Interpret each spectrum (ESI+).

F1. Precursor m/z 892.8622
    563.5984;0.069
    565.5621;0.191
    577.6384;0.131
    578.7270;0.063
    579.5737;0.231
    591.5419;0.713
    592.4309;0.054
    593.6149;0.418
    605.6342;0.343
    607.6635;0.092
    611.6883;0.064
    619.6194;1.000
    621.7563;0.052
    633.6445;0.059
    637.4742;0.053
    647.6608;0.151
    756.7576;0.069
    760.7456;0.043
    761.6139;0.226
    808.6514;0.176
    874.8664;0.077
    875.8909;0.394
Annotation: Ion formula probably C57H114NO5+. RT 4408 s.

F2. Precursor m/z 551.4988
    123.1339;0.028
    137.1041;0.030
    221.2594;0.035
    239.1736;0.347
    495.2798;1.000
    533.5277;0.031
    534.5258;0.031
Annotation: Ion formula probably C35H67O4+. A better scan would help confirm this. RT 4410 s.

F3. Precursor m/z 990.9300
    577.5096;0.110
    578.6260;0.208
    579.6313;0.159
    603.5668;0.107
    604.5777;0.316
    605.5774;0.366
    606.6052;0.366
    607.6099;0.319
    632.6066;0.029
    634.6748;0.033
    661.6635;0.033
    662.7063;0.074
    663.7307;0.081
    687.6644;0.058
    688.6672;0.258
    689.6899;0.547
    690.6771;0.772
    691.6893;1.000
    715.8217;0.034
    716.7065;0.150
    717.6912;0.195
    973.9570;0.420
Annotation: Ion formula probably C63H124NO6+. A better scan would help confirm this. RT 4419 s.

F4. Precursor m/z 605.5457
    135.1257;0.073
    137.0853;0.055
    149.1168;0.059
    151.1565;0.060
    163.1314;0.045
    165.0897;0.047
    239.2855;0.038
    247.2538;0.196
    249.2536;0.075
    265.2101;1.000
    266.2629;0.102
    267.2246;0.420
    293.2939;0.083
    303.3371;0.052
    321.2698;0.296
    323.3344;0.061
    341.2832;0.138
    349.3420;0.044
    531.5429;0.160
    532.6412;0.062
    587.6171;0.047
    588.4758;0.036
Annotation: The ion is C39H73O4+. A better scan would help confirm this. RT 4420 s.

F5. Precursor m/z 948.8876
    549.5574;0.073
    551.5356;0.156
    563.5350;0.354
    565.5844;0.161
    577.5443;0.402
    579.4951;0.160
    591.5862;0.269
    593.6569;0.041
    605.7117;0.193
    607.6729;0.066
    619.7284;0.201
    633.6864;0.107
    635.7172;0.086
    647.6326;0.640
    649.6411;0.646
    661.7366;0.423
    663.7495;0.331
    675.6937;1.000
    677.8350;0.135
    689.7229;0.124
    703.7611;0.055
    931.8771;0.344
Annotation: Ion formula probably C60H118NO6+. RT 4422 s.

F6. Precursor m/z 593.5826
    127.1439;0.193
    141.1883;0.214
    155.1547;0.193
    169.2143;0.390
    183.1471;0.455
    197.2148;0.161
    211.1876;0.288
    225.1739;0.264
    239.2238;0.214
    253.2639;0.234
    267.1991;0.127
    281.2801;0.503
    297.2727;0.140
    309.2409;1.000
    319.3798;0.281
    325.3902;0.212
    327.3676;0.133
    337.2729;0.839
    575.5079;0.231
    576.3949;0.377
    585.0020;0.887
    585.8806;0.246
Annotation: Ion formula probably C39H77O3+. A better scan would help confirm this. Much of the strong signal is not assigned to this ion. RT 4429 s.

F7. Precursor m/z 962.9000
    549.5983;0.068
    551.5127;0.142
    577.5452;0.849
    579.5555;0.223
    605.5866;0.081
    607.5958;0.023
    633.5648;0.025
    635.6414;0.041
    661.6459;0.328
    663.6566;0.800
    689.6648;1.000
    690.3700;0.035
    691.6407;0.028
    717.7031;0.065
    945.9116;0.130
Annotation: Ion formula probably C61H120NO6+. A better scan would help confirm this. RT 4435 s.

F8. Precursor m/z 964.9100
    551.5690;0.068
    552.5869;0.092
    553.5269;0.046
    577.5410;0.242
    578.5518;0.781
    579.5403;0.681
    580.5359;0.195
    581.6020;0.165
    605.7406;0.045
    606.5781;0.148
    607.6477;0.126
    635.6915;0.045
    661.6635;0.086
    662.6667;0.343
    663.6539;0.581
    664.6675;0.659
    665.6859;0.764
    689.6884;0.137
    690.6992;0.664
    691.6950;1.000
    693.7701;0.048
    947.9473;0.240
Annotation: Ion formula probably C61H120NO6+. The selected precursor is its M+2 isotope peak. RT 4445 s.

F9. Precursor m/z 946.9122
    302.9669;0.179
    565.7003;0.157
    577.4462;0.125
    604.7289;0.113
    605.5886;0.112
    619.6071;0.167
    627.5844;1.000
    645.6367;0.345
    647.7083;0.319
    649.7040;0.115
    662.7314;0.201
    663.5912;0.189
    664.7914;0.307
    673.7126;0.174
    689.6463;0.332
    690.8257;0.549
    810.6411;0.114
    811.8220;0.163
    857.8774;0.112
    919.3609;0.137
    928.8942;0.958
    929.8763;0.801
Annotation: Ion formula probably C61H120NO5+. A better scan would help confirm this. RT 4449 s.

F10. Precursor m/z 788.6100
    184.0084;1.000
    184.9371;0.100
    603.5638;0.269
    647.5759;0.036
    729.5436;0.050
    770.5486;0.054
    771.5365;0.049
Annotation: Ion formula probably C44H87NO8P+. A better scan would help confirm this. RT 4459 s.

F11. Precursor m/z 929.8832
    321.2746;0.038
    563.6194;0.039
    577.5609;0.169
    619.6516;0.028
    645.6232;0.056
    647.7781;0.739
    655.8255;0.021
    673.7152;1.000 C47H93O+
    675.7485;0.046
    911.9958;0.020
    912.8992;0.051
Annotation: Ion formula probably C61H117O5+. RT 4464 s.

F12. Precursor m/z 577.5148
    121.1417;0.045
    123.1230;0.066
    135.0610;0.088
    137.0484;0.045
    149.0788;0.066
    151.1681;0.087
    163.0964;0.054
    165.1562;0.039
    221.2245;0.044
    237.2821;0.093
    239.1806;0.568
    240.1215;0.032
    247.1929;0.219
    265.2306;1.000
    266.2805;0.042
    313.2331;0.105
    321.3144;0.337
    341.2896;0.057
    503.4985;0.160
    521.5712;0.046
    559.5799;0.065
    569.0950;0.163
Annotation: The ion is C37H69O4+. A better scan would help confirm this. RT 4468 s.

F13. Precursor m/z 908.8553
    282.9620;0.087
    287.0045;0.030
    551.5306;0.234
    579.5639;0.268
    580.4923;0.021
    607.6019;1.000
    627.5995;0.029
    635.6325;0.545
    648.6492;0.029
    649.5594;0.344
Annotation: The ion is C57H114NO6+. A better scan would help confirm this. RT 4471 s.

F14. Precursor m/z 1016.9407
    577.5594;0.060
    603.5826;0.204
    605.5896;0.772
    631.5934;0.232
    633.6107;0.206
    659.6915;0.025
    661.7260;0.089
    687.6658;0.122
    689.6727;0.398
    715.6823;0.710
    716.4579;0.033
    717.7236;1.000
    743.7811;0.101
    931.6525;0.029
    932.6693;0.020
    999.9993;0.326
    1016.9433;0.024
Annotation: Ion formula probably C65H124NO6+. The selected precursor is its M+2 isotope peak. RT 4474 s.

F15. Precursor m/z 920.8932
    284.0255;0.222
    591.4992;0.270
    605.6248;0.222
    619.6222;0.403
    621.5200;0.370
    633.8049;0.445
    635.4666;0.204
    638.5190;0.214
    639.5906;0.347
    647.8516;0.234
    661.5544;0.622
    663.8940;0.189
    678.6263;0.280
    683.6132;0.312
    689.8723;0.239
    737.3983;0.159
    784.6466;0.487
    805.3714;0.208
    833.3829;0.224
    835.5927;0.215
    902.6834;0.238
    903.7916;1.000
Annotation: Ion formula probably C59H118NO5+. A better scan would help confirm this. Much of the strong signal is not assigned to this ion. RT 4476 s.

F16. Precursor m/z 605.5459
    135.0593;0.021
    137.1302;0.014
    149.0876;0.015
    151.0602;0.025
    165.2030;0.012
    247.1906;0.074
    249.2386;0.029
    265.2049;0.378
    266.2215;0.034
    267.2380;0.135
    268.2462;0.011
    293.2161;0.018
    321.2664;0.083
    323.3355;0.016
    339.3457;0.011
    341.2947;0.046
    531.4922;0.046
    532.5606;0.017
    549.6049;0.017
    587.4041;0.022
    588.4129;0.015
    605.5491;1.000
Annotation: Ion formula probably C39H73O4+. A better scan would help confirm this. RT 4481 s.

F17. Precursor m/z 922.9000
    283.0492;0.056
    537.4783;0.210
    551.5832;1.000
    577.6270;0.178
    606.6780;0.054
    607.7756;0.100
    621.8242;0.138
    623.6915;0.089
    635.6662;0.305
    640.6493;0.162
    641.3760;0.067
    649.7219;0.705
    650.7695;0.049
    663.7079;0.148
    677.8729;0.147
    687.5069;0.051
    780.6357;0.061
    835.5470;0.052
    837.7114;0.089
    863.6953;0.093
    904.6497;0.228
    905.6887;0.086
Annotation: Ion formula probably C59H118NO5+. The selected precursor is its M+2 isotope peak. RT 4484 s.

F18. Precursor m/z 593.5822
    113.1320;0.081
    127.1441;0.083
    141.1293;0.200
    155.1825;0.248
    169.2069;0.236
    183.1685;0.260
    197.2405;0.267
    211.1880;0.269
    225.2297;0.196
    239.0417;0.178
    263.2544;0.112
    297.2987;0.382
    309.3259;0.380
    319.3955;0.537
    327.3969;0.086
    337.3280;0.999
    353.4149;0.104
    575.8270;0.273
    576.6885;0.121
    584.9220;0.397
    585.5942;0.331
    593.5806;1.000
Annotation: Ion formula probably C39H77O3+. A better scan would help confirm this. Much of the strong signal is not assigned to this ion. RT 4488 s.

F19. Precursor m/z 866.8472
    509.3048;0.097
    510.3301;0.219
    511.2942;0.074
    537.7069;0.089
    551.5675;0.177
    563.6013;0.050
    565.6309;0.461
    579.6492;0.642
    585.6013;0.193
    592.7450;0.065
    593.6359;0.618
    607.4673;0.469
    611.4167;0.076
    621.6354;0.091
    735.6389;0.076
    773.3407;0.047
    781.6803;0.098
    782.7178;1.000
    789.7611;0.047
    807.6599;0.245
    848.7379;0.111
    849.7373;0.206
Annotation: Ion formula probably C55H112NO5+. A better scan would help confirm this. RT 4490 s.

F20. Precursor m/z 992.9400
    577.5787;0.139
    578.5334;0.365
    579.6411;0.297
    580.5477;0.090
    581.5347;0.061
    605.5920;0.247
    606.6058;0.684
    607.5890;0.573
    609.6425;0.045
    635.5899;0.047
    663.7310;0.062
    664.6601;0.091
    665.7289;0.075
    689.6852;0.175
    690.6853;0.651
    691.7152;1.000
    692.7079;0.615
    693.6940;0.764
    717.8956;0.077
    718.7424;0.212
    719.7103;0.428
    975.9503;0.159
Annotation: Ion formula probably C63H124NO6+. The selected precursor is its M+2 isotope peak. RT 4508 s.

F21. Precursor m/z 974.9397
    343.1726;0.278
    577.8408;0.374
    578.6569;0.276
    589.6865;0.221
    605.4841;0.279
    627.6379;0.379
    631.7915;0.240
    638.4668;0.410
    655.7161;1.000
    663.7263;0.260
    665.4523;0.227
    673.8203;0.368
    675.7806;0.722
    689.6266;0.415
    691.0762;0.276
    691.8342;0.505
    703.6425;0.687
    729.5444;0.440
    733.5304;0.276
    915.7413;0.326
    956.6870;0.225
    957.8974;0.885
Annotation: Ion formula probably C63H124NO5+. A better scan would help confirm this. RT 4515 s.

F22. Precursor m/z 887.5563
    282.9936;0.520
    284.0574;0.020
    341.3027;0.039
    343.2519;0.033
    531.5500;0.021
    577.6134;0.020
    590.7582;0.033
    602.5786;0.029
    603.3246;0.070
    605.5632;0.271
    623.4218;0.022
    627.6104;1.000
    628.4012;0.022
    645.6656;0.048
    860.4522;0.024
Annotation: Ion formula probably C47H84O13P+. A better scan would help confirm this. RT 4516 s.

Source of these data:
Source: Homo sapiens
MS platform: LTQ Orbitrap Velos
Preparation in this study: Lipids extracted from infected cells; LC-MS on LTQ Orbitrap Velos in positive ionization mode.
Dose: MOI 5
Material: cells
Method: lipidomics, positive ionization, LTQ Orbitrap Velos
Treatment: icSARS-CoV infection
Strain: 2B4
Time: 0 h post-infection
Dataset: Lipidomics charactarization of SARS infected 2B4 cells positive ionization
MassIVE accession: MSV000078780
